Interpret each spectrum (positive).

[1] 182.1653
72.081(7.07) [C4H10N+]
96.081(5.71) [C6H10N+ loss of C4H10N2]
97.076(9.45) [C5H9N2+ loss of C5H11N]
98.097(6.70) [C6H12N+ loss of C4H8N2]
111.092(21.75) [C6H11N2+ loss of C4H9N]
112.087(6.19) [C5H10N3+ loss of C5H10]
113.964(13.35)
131.974(12.07)
139.123(100.00) [C8H15N2+ loss of C2H5N]
182.165(11.40) [precursor]
Identity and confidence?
Ion C10H20N3+, likely [M+H]+ of C10H19N3; structure open. (p = 0.78). Elutes at 6.5 min.

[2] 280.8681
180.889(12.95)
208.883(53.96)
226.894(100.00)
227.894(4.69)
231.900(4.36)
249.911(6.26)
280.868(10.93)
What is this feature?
Likely inorganic or metal-containing ion. (p = 0.80). Elutes at 6.6 min.

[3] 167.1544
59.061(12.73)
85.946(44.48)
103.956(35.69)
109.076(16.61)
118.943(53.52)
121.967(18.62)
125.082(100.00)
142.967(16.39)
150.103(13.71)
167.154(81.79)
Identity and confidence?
Ion formula C10H19N2+; adduct and structure open. This ion alone may not settle the call. Some main peaks are unassigned, so the spectrum may be mixed. Elutes at 6.5 min.

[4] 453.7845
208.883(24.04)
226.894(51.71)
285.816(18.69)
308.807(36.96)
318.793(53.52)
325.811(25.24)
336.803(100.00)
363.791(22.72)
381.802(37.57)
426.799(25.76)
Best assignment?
Likely inorganic or metal-containing ion. (p = 0.80). Elutes at 6.6 min.

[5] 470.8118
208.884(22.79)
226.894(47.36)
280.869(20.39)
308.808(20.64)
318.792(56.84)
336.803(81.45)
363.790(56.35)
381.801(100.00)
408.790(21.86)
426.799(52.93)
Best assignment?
Likely inorganic or metal-containing ion. (p = 0.80). Elutes at 6.5 min.

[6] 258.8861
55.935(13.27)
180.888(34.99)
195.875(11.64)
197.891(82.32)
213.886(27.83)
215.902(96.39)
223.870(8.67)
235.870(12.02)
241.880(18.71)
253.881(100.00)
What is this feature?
Likely inorganic or metal-containing ion. (p = 0.80). Elutes at 6.8 min.

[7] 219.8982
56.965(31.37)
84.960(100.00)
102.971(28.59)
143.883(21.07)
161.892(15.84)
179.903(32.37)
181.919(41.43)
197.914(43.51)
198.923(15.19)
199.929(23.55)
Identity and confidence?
Likely inorganic or metal-containing ion. (p = 0.80). Elutes at 7.5 min.

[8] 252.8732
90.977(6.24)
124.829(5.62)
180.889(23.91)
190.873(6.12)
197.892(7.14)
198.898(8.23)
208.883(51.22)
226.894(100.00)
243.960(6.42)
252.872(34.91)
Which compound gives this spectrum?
Likely inorganic or metal-containing ion. (p = 0.80). Elutes at 7.1 min.

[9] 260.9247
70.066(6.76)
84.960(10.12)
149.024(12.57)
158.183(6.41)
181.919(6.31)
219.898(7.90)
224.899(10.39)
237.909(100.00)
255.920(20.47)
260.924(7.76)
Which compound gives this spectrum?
Likely inorganic or metal-containing ion. (p = 0.80). Elutes at 7.3 min.

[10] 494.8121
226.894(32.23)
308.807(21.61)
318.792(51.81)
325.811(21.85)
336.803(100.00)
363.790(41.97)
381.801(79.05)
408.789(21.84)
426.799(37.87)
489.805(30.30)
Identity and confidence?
Likely inorganic or metal-containing ion. (p = 0.80). Elutes at 6.5 min.

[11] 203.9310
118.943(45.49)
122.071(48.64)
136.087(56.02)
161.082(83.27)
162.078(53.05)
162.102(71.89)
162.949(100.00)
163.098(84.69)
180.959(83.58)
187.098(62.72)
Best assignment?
Formula: undetermined. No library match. Elutes at 6.5 min.

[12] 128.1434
55.055(4.51) [C4H7+ loss of C4H11N]
70.066(4.44) [C4H8N+ loss of C4H10]
72.081(11.99) [C4H10N+ loss of C4H8]
82.066(15.30)
84.081(2.85) [C5H10N+ loss of C3H8]
86.060(3.53)
87.092(4.97)
100.112(9.23) [C6H14N+ loss of C2H4]
111.091(3.90)
128.144(100.00) [precursor]
Best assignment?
Ion formula C8H18N+; adduct and structure open. (p = 0.99). Elutes at 6.5 min.

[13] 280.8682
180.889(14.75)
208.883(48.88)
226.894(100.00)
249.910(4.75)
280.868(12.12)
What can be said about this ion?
Likely inorganic or metal-containing ion. (p = 0.80). Elutes at 7.1 min.

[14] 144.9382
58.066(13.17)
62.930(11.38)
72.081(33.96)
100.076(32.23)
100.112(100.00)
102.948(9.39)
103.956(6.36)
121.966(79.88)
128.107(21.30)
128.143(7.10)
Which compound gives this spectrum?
Formula: undetermined. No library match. Elutes at 6.5 min.

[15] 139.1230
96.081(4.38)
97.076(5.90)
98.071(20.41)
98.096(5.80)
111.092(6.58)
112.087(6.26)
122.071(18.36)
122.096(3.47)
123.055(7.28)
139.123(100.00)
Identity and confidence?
Ion formula C8H15N2+; adduct and structure open. This ion alone may not settle the call. Elutes at 6.5 min.

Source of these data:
Acquired on: Q Exactive
Study design: Cheese-associated bacterial cultures were grown under different levels of iron limitation, with and without added iron, and extracted with methanol to look for siderophores. Cultures of two isolates and a CCA medium series are compared across dilution levels of the medium.
Run type: blank
Data set: Cheese culture extracts 20190516
Repository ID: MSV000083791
